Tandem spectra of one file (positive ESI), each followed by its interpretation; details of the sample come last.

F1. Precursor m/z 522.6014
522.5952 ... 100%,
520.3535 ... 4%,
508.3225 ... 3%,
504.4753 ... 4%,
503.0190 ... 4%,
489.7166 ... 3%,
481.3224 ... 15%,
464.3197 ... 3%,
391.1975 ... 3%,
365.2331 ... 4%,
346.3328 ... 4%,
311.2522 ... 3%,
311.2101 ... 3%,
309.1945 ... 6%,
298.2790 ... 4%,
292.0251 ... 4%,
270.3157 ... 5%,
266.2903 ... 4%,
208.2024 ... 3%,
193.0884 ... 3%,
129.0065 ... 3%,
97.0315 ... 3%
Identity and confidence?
Best ion formula, uncertain: C36H76N+. A better scan would help confirm this. RT 539 s.

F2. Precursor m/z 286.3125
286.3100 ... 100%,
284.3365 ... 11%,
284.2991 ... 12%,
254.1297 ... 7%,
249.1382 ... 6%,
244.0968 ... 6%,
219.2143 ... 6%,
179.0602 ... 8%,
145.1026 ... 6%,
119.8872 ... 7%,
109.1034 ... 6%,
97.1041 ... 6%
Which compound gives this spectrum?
Best ion formula, uncertain: C18H40NO+. A better scan would help confirm this. RT 457 s.

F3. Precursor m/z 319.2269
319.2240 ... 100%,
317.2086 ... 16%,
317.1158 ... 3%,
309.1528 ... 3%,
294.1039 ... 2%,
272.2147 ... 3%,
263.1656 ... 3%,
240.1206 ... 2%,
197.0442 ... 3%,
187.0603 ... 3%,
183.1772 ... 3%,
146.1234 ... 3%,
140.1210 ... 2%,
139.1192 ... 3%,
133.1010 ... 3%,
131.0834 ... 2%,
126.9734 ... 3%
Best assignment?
Best ion formula, uncertain: C20H31O3+. A better scan would help confirm this. RT 410 s.

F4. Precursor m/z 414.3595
414.3631 ... 7%,
411.3236 ... 8%,
376.2931 ... 5%,
361.1917 ... 6%,
356.0977 ... 5%,
339.2861 ... 20% "C21H39O3+",
288.2511 ... 10% "C16H34NO3+",
271.2443 ... 16%,
270.2419 ... 98% "C16H32NO2+",
252.2453 ... 6%,
232.1925 ... 14% "C12H26NO3+",
227.1956 ... 18%,
226.2173 ... 10% "C14H28NO+",
217.1886 ... 6%,
215.1830 ... 10%,
214.1797 ... 100% "C12H24NO2+",
201.0876 ... 5%,
199.1674 ... 5% "C12H23O2+",
171.1372 ... 8% "C10H19O2+",
170.1565 ... 7%,
129.0699 ... 5% "C10H9+",
104.0188 ... 7%
Annotation?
Best ion formula, uncertain: C24H48NO4+. RT 537 s.

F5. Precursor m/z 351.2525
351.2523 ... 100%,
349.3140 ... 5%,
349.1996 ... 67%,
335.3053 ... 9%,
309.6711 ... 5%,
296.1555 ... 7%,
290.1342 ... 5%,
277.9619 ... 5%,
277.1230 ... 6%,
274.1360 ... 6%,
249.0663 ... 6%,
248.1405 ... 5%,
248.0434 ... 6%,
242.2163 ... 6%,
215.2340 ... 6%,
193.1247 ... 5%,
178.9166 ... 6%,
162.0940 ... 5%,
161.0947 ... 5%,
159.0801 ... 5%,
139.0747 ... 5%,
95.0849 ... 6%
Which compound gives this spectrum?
Best ion formula, uncertain: C19H36NaO4+. This ion alone may not settle the call. RT 303 s.

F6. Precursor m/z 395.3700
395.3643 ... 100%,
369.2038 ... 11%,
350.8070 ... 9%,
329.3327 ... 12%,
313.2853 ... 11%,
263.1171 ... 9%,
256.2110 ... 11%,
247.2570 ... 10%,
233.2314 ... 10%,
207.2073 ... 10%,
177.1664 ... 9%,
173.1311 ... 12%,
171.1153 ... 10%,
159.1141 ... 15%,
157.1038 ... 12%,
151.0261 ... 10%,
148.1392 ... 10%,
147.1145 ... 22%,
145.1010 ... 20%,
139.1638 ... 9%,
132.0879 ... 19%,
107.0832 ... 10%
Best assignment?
Best ion formula, uncertain: C29H47+. A better scan would help confirm this. RT 620 s.

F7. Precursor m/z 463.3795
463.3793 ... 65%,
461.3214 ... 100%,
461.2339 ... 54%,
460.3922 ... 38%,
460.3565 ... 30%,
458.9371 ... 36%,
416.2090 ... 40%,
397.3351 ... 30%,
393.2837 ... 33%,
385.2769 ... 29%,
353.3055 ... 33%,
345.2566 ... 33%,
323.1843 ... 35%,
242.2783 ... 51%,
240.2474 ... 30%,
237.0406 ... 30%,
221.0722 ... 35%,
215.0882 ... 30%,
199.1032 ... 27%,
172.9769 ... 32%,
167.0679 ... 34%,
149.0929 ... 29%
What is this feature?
Best ion formula, uncertain: C29H51O4+. A better scan would help confirm this. Some main peaks are unassigned, so the spectrum may be mixed. RT 572 s.

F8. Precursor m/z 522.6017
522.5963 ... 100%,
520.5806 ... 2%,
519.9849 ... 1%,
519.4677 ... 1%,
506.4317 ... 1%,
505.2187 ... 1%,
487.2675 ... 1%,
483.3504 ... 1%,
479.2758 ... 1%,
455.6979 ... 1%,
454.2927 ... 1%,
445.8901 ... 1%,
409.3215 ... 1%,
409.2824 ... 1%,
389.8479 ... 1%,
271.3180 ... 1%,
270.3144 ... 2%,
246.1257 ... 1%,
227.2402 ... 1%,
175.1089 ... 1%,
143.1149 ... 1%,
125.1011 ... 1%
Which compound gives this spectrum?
Best ion formula, uncertain: C36H76N+. A better scan would help confirm this. RT 573 s.

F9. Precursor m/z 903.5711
903.5630 ... 100% "C55H75N4O7+ precursor",
901.5508 ... 9%,
885.5557 ... 10% "C55H73N4O6+",
770.8515 ... 13%,
702.8658 ... 9%,
661.3000 ... 14% "C39H41N4O6+",
634.8776 ... 18%,
625.2667 ... 35% "C35H37N4O7+",
607.2584 ... 12% "C35H35N4O6+",
594.2633 ... 9% "C35H36N3O6+",
581.2783 ... 9% "C34H37N4O5+",
566.2412 ... 12%,
565.2444 ... 21% "C33H33N4O5+",
539.2595 ... 12%,
538.2581 ... 21%,
537.2517 ... 16% "C32H33N4O4+",
520.2459 ... 11%,
503.2394 ... 17%,
430.9146 ... 13%,
362.9219 ... 11%,
226.9517 ... 25%,
158.9653 ... 15%
Identity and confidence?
Likely formula C55H74N4O7 ([M+H]+, ion C55H75N4O7+). Class: Tetrapyrroles and derivatives. A better scan would help confirm this. RT 673 s.
Chance of each structure for C55H74N4O7 [M+H]+: C=Cc1c(C)c2cc3nc(c4c5nc(cc6[nH]c(cc1[nH]2)c(C)c6CC)C(C)=C5C(=O)OC4(O)C(=O)OC)C(CCC(=O)OCC=C(C)CCCC(C)CCCC(C)CCCC(C)C)C3C: 9%; CCC1=C(C)C2=NC1=CC1=C(C)C3=C(O)C(O)(C(=O)OC)C(=C4NC(=CC5=NC(=C2)C(C(C)=O)=C5C)C(C)C4CCC(=O)OCC=C(C)CCCC(C)CCCC(C)CCCC(C)C)C3=N1: 3%; not listed: 88%

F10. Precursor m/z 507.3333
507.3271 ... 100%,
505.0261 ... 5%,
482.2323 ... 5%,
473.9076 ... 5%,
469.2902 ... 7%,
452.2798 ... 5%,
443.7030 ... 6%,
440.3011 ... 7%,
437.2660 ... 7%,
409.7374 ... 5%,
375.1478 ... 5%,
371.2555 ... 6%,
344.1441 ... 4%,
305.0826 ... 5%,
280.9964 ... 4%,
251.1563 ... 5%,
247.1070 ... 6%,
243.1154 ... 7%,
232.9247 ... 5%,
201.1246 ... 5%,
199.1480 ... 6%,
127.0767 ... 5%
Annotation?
Best ion formula, uncertain: C27H48NaO7+. This ion alone may not settle the call. RT 417 s.

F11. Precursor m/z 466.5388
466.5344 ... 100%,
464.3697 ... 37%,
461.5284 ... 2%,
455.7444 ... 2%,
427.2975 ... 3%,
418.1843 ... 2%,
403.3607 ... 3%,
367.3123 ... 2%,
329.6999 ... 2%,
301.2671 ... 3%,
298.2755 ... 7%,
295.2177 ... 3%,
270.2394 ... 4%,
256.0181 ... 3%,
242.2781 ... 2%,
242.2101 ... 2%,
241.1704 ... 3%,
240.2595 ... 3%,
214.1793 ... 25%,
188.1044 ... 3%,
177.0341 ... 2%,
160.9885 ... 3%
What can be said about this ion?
Best ion formula, uncertain: C32H68N+. A better scan would help confirm this. RT 594 s.

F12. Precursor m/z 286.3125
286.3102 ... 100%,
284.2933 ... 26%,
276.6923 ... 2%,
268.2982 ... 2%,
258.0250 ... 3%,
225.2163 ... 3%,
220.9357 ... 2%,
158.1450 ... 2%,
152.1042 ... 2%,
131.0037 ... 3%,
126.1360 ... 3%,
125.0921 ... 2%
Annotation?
Best ion formula, uncertain: C18H40NO+. A better scan would help confirm this. RT 560 s.

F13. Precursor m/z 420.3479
420.3425 ... 90% "C26H46NO3+ precursor",
418.3424 ... 9%,
418.2383 ... 9%,
417.3424 ... 9%,
403.3431 ... 9%,
402.3328 ... 33% "C26H44NO2+",
401.3001 ... 9%,
353.2863 ... 10% "C25H37O+",
339.2936 ... 9%,
291.2084 ... 12%,
290.2082 ... 100% "C18H28NO2+",
278.2203 ... 10%,
261.2075 ... 11%,
250.2105 ... 10%,
249.2028 ... 13%,
248.1997 ... 9% "C16H26NO+",
220.1677 ... 12% "C14H22NO+",
219.0433 ... 9%,
195.0764 ... 9%,
169.1008 ... 10% "C13H13+",
147.0799 ... 11% "C10H11O+",
135.1152 ... 9% "C10H15+"
What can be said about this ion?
Best ion formula, uncertain: C26H46NO3+. RT 525 s.

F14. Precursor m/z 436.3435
436.3404 ... 100% "C24H47NNaO4+ precursor",
434.3275 ... 1%,
433.3369 ... 2%,
421.2995 ... 1%,
415.2954 ... 1%,
362.2765 ... 1%,
344.1919 ... 1%,
341.3081 ... 1%,
340.9943 ... 1%,
340.9318 ... 1%,
340.2910 ... 3%,
339.2865 ... 12%,
272.2496 ... 1%,
271.2443 ... 10%,
270.2418 ... 27% "C16H32NO2+",
242.2101 ... 5% "C14H28NO2+",
226.2169 ... 1%,
214.1780 ... 4% "C12H24NO2+",
178.9352 ... 1%,
122.0604 ... 1% "C7H8NO+",
78.8949 ... 1%,
65.9408 ... 1%
Which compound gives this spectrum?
Best ion formula, uncertain: C24H47NNaO4+. This ion alone may not settle the call. RT 535 s.

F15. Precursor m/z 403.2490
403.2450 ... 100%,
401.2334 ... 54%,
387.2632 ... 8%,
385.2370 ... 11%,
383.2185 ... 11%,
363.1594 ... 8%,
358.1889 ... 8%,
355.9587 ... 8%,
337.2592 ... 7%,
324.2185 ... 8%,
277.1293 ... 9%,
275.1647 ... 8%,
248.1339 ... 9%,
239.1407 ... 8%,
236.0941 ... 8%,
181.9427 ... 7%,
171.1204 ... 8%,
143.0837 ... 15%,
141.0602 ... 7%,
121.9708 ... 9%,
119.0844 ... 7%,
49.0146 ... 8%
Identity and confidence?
Best ion formula, uncertain: C25H31N4O+. RT 300 s.

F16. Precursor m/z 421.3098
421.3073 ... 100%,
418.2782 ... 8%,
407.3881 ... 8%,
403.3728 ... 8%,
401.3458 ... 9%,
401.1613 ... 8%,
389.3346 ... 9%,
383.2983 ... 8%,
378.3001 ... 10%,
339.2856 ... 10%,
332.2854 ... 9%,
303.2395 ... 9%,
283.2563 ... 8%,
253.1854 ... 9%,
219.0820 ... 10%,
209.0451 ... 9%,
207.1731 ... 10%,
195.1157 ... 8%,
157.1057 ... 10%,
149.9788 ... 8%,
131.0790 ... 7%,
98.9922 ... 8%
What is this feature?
Best ion formula, uncertain: C27H42NaO2+. This ion alone may not settle the call. RT 544 s.

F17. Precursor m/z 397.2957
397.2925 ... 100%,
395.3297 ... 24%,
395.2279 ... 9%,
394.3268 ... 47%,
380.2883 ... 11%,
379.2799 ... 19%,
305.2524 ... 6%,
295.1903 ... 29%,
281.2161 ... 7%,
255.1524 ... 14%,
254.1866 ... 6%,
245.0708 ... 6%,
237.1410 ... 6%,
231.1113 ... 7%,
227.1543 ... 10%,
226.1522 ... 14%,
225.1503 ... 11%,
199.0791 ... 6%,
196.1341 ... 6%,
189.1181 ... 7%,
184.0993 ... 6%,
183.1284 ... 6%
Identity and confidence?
The ion is C23H41O5+. A better scan would help confirm this. RT 392 s.

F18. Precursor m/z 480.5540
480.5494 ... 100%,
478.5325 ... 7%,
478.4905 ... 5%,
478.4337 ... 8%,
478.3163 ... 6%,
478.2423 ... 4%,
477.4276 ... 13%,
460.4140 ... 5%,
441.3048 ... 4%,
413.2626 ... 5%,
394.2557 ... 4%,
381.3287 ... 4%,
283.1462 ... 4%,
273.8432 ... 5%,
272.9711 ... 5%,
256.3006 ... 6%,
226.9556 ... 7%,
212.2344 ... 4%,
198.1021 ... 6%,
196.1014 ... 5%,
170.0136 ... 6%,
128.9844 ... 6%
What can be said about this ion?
Best ion formula, uncertain: C33H70N+. A better scan would help confirm this. RT 632 s.

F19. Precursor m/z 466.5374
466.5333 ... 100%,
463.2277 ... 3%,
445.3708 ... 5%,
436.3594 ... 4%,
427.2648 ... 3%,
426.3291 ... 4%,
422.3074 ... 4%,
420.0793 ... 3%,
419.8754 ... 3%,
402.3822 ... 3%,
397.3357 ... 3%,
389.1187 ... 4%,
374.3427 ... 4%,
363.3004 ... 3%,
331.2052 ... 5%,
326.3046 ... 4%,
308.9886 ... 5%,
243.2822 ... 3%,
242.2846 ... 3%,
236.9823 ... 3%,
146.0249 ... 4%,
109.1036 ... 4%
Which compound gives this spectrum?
Best ion formula, uncertain: C32H68N+. A better scan would help confirm this. RT 573 s.

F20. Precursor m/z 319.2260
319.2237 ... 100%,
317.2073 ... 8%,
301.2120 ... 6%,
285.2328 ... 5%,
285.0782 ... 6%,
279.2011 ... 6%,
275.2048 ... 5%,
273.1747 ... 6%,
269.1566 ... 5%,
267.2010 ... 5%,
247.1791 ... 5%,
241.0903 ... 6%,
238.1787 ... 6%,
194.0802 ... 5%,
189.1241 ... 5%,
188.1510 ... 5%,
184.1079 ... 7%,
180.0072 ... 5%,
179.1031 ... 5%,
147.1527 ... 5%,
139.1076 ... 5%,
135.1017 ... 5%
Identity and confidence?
Best ion formula, uncertain: C20H31O3+. A better scan would help confirm this. RT 430 s.

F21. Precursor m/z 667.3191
667.3146 ... 100% "C38H43N4O7+ precursor",
650.3011 ... 1%,
649.3000 ... 4% "C38H41N4O6+",
594.2767 ... 2%,
593.2759 ... 3% "C35H37N4O5+",
576.2698 ... 2%,
575.2639 ... 2% "C35H35N4O4+",
567.2904 ... 4%,
566.2858 ... 7%,
565.2757 ... 2%,
551.2681 ... 1% "C33H35N4O4+",
550.2886 ... 2%,
549.2824 ... 6%,
522.2988 ... 2%,
521.2906 ... 2%,
504.2471 ... 2%,
503.2433 ... 4%,
492.2151 ... 1%,
466.2355 ... 3%,
465.2268 ... 3%,
422.2489 ... 2%,
421.2371 ... 2%
Which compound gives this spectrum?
Likely formula C38H42N4O7 ([M+H]+, ion C38H43N4O7+). Class: Tetrapyrroles and derivatives. RT 606 s.
Chance of each structure for C38H42N4O7 [M+H]+: C=Cc1c(C)c2cc3nc(c4c5nc(cc6[nH]c(cc1[nH]2)c(C)c6CC)C(C)=C5C(=O)OC4(O)C(=O)OCC)C(CCC(=O)OCC)C3C: 44%; COC(=O)CCC1=C(C)C2=NC1=CC1=NC(=Cc3[nH]c(c(=C(C)O)c3C)=CC3=NC(=C2)C(CCC(=O)OC)=C3C)C(C)=C1CCC(=O)OC: 6%; CCOC(=O)CC(O)=c1c(C)c2[nH]c1=CC1=NC(=CC3=NC(=CC4=NC(=C2)C(C)=C4CCC(=O)OC)C(CCC(=O)OC)=C3C)C(C)=C1C: 4%; not listed: 46%

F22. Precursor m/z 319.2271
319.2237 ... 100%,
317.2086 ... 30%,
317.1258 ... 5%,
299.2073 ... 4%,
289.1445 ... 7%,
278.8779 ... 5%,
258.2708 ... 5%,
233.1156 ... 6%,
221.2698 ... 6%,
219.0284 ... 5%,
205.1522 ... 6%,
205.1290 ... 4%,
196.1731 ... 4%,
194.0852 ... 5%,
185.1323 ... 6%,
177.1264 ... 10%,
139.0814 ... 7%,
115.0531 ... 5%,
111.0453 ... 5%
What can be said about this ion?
Best ion formula, uncertain: C20H31O3+. A better scan would help confirm this. RT 409 s.

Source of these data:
Organism or sample type: Cyanobacteria
Instrument: maXis
Preparation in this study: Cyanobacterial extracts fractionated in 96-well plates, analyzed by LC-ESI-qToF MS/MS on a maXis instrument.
Method: LC-ESI-qToF MS/MS, maXis
Dataset: Cyanobacteria
MassIVE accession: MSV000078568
